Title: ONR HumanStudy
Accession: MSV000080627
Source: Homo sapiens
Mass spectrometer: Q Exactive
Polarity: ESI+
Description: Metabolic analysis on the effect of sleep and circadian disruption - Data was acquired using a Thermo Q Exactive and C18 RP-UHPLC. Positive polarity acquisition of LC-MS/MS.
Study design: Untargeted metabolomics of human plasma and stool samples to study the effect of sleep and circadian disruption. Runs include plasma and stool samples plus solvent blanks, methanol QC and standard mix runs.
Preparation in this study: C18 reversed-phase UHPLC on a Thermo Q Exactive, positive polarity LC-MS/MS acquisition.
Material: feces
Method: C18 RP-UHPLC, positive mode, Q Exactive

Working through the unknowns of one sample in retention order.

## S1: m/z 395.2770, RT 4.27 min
71.0493 23 C4H7O+
85.0648 26 C5H9O+
93.0697 23 C7H9+
95.0854 21 C7H11+
99.0439 40 C5H7O2+
99.0804 22 C6H11O+
107.0854 35 C8H11+
109.0647 21 C7H9O+
109.1011 24 C8H13+
121.1013 20
123.0804 26
125.0961 100
127.1117 47 C8H15O+
133.1012 19
147.1172 20 C11H15+
149.0961 25
155.1066 30 C9H15O2+
163.1114 20 C11H15O+
165.1275 23 C11H17O+
183.1379 30 C11H19O2+
189.1272 23 C13H17O+
209.1171 54 C12H17O3+
What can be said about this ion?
Likely formula C23H38O5 ([M+H]+, ion C23H39O5+).

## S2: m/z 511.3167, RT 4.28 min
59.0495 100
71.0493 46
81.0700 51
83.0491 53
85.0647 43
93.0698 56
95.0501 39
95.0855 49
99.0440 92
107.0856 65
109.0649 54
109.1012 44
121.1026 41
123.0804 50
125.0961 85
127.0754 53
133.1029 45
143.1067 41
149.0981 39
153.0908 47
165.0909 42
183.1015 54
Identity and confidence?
Fragments with one fitting formula: 109.1012 C8H13+, 107.0856 C8H11+, 95.0855 C7H11+, 95.0501 C6H7O+, 93.0698 C7H9+, 81.0700 C6H9+, 59.0495 C3H7O+. Formula candidates: C30H43N2O5+ (91% of fragment height). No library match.

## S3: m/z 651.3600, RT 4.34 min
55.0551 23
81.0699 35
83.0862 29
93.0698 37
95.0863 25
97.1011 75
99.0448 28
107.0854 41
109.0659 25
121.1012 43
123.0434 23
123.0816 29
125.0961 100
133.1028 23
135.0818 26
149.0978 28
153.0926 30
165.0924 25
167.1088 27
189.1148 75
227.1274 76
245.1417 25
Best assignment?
Fragments with one fitting formula: 109.0659 C7H9O+, 107.0854 C8H11+, 99.0448 C5H7O2+, 97.1011 C7H13+, 95.0863 C7H11+, 93.0698 C7H9+, 83.0862 C6H11+, 81.0699 C6H9+, 55.0551 C4H7+. No formula scored well. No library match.

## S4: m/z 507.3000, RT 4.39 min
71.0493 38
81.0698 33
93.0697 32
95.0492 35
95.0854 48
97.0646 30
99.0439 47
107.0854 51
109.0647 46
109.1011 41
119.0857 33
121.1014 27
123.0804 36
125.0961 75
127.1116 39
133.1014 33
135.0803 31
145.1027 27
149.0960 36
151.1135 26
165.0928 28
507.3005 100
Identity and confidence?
Fragments with one fitting formula: 119.0857 C9H11+, 109.1011 C8H13+, 107.0854 C8H11+, 95.0854 C7H11+, 93.0697 C7H9+, 81.0698 C6H9+. No formula scored well. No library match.

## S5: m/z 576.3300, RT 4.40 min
55.0546 21 C4H7+
59.0495 100 C3H7O+
71.0493 25 C4H7O+
81.0699 22 C6H9+
83.0492 27 C5H7O+
83.0855 33 C6H11+
95.0854 27 C7H11+
97.1010 21 C7H13+
99.0440 22 C5H7O2+
101.0598 19 C5H9O2+
107.0854 17 C8H11+
109.1012 18 C8H13+
111.0805 21 C7H11O+
123.0804 50
125.0961 48
141.0910 20 C8H13O2+
175.0967 24 C8H15O4+
189.1122 24 C9H17O4+
213.1118 31 C11H17O4+
227.1273 38 C12H19O4+
355.2106 21 C19H31O6+
413.2163 16
Best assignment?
A weak lead: LPC 20:4;O2, C28H50NO9P, [M+H]+. This scan alone may not settle the call.

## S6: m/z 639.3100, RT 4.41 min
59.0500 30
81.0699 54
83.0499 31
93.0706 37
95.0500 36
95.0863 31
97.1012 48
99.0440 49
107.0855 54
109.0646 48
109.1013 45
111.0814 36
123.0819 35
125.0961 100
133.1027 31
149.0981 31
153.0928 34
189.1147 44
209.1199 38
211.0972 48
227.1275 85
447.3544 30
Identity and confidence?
Fragments with one fitting formula: 111.0814 C7H11O+, 109.1013 C8H13+, 107.0855 C8H11+, 97.1012 C7H13+, 95.0863 C7H11+, 95.0500 C6H7O+, 93.0706 C7H9+, 83.0499 C5H7O+, 81.0699 C6H9+, 59.0500 C3H7O+. No formula scored well. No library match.

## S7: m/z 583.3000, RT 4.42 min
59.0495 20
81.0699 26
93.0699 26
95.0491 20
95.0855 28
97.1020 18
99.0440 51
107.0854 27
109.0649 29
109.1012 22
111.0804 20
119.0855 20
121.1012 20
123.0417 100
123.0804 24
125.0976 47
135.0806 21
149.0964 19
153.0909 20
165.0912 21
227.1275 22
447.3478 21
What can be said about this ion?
Fragments with one fitting formula: 119.0855 C9H11+, 109.1012 C8H13+, 107.0854 C8H11+, 97.1020 C7H13+, 95.0855 C7H11+, 93.0699 C7H9+, 81.0699 C6H9+, 59.0495 C3H7O+. No formula scored well. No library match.

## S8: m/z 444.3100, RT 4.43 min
59.0495 100 C3H7O+
71.0493 21 C4H7O+
81.0700 16 C6H9+
83.0492 12 C5H7O+
93.0698 25 C7H9+
95.0854 17 C7H11+
97.0648 11 C6H9O+
99.0439 40 C5H7O2+
99.0802 10 C6H11O+
105.0698 12 C8H9+
107.0855 25 C8H11+
109.0649 14 C7H9O+
109.1012 13 C8H13+
111.0806 10 C7H11O+
123.0805 16
125.0961 28
127.1119 10 C8H15O+
133.1011 12
147.1170 10 C11H15+
155.1073 11 C9H15O2+
163.1115 12 C11H15O+
165.1272 10 C11H17O+
Which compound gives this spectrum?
Ion formula probably C27H42NO4+. Another ion of the same compound would help confirm this.

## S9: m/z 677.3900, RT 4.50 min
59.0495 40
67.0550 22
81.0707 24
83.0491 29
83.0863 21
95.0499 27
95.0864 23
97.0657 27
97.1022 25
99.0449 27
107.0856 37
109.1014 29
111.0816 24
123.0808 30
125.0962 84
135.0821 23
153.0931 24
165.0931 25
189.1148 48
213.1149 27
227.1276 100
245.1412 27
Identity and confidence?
Fragments with one fitting formula: 111.0816 C7H11O+, 109.1014 C8H13+, 107.0856 C8H11+, 99.0449 C5H7O2+, 97.1022 C7H13+, 97.0657 C6H9O+, 95.0864 C7H11+, 95.0499 C6H7O+, 83.0863 C6H11+, 81.0707 C6H9+, 67.0550 C5H7+, 59.0495 C3H7O+. No formula scored well. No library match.

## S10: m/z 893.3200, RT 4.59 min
81.0342 3
83.0501 3
95.0500 3
117.0345 3
125.0973 3
137.0597 29 C8H9O2+
145.0284 39 C9H5O2+
146.0331 3
151.0774 6
161.0616 3
163.0774 4
175.0778 4
177.0335 3
177.0546 100 C10H9O3+
178.0579 12
189.0937 3
201.0549 6 C12H9O3+
203.1098 7
205.0524 3
247.0598 5 C13H11O5+
355.1227 3
447.3528 3
Best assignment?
Ion formula probably C46H53O18+.

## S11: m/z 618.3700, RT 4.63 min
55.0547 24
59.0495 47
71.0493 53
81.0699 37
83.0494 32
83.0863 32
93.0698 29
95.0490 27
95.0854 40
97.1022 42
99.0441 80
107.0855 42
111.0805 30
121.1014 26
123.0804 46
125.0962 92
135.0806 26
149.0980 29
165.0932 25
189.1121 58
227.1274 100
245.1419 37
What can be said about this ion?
Fragments with one fitting formula: 107.0855 C8H11+, 97.1022 C7H13+, 95.0854 C7H11+, 93.0698 C7H9+, 83.0863 C6H11+, 81.0699 C6H9+, 59.0495 C3H7O+, 55.0547 C4H7+. Formula candidates: C27H56NO14+ (96% of fragment height). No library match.

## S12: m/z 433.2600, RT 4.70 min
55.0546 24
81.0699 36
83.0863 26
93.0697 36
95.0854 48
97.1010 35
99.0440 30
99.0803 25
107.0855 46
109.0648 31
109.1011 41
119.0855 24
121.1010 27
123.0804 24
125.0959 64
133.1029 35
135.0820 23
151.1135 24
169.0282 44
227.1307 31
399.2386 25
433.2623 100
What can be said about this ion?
Fragments with one fitting formula: 119.0855 C9H11+, 109.1011 C8H13+, 107.0855 C8H11+, 97.1010 C7H13+, 95.0854 C7H11+, 93.0697 C7H9+, 83.0863 C6H11+, 81.0699 C6H9+, 55.0546 C4H7+. No formula scored well. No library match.

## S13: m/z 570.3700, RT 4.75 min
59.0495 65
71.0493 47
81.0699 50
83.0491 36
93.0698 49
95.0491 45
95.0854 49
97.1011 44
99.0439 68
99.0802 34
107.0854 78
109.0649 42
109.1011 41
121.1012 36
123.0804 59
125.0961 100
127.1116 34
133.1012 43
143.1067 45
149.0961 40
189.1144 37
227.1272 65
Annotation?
Fragments with one fitting formula: 109.1011 C8H13+, 107.0854 C8H11+, 97.1011 C7H13+, 95.0854 C7H11+, 93.0698 C7H9+, 81.0699 C6H9+, 59.0495 C3H7O+. Formula candidates: C34H53NO4P+ (100% of fragment height). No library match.

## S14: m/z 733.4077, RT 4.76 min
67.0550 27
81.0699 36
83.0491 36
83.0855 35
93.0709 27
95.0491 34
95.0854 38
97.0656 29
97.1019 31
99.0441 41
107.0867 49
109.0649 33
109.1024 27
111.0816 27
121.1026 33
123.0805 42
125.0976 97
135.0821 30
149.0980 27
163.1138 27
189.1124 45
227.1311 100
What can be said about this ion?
Ion formula probably C40H61O12+.

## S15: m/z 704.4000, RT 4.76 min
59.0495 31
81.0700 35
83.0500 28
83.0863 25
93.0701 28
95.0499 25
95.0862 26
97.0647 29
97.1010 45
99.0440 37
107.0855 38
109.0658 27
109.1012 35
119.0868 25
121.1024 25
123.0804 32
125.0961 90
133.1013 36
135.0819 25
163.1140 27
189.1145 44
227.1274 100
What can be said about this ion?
Fragments with one fitting formula: 109.1012 C8H13+, 109.0658 C7H9O+, 107.0855 C8H11+, 97.1010 C7H13+, 95.0862 C7H11+, 95.0499 C6H7O+, 93.0701 C7H9+, 83.0863 C6H11+, 83.0500 C5H7O+, 81.0700 C6H9+, 59.0495 C3H7O+. No formula scored well. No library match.

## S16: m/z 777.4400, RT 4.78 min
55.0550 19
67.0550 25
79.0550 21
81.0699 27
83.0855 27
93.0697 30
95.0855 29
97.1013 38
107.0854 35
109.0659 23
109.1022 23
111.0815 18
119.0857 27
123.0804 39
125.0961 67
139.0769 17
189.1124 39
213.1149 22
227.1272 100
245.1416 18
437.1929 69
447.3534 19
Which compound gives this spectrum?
Fragments with one fitting formula: 119.0857 C9H11+, 111.0815 C7H11O+, 109.1022 C8H13+, 109.0659 C7H9O+, 107.0854 C8H11+, 97.1013 C7H13+, 95.0855 C7H11+, 93.0697 C7H9+, 83.0855 C6H11+, 81.0699 C6H9+, 79.0550 C6H7+, 67.0550 C5H7+, 55.0550 C4H7+. No formula scored well. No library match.

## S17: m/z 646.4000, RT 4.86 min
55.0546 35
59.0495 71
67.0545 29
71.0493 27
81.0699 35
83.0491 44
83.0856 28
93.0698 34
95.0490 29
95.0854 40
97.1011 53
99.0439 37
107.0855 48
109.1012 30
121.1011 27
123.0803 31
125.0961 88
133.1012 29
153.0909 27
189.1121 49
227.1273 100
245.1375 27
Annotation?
Fragments with one fitting formula: 109.1012 C8H13+, 107.0855 C8H11+, 97.1011 C7H13+, 95.0854 C7H11+, 93.0698 C7H9+, 83.0856 C6H11+, 81.0699 C6H9+, 67.0545 C5H7+, 59.0495 C3H7O+, 55.0546 C4H7+. No formula scored well. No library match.

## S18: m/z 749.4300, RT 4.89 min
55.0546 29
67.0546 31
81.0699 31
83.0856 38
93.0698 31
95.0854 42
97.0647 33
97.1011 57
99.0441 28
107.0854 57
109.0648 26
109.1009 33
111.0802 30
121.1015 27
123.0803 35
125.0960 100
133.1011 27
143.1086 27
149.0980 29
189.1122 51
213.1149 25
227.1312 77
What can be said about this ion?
Fragments with one fitting formula: 109.1009 C8H13+, 107.0854 C8H11+, 97.1011 C7H13+, 95.0854 C7H11+, 93.0698 C7H9+, 83.0856 C6H11+, 81.0699 C6H9+, 67.0546 C5H7+, 55.0546 C4H7+. No formula scored well. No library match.

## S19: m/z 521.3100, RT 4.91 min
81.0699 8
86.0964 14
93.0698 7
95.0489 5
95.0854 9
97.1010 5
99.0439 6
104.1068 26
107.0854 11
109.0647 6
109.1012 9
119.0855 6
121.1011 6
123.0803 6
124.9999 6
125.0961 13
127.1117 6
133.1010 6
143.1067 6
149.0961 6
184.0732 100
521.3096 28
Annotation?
Fragments with one fitting formula: 119.0855 C9H11+, 109.1012 C8H13+, 107.0854 C8H11+, 104.1068 C5H14NO+, 97.1010 C7H13+, 95.0854 C7H11+, 93.0698 C7H9+, 86.0964 C5H12N+, 81.0699 C6H9+. No formula scored well. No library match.

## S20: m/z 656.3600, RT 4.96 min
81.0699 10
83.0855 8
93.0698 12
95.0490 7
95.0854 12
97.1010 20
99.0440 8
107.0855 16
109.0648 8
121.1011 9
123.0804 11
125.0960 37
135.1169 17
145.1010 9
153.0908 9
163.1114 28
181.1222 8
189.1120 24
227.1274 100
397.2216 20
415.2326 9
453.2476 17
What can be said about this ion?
Fragments with one fitting formula: 145.1010 C11H13+, 135.1169 C10H15+, 107.0855 C8H11+, 97.1010 C7H13+, 95.0854 C7H11+, 93.0698 C7H9+, 83.0855 C6H11+, 81.0699 C6H9+. Formula candidates: C33H54NO12+ (100% of fragment height). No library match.

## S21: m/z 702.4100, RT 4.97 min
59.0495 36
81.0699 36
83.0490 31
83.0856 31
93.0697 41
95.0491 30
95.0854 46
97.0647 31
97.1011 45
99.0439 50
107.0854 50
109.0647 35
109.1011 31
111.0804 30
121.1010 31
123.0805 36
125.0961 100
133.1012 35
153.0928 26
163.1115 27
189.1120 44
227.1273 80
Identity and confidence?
Fragments with one fitting formula: 109.1011 C8H13+, 107.0854 C8H11+, 97.1011 C7H13+, 95.0854 C7H11+, 93.0697 C7H9+, 83.0856 C6H11+, 81.0699 C6H9+, 59.0495 C3H7O+. No formula scored well. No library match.

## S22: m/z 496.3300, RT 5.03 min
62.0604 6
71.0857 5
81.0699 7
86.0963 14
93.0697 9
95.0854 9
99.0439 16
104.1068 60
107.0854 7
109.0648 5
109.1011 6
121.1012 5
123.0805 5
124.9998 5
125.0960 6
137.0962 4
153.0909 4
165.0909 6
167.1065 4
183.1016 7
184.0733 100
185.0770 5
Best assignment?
Fragments with one fitting formula: 109.1011 C8H13+, 107.0854 C8H11+, 104.1068 C5H14NO+, 95.0854 C7H11+, 93.0697 C7H9+, 86.0963 C5H12N+, 81.0699 C6H9+, 71.0857 C5H11+, 62.0604 C2H8NO+. No formula scored well. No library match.
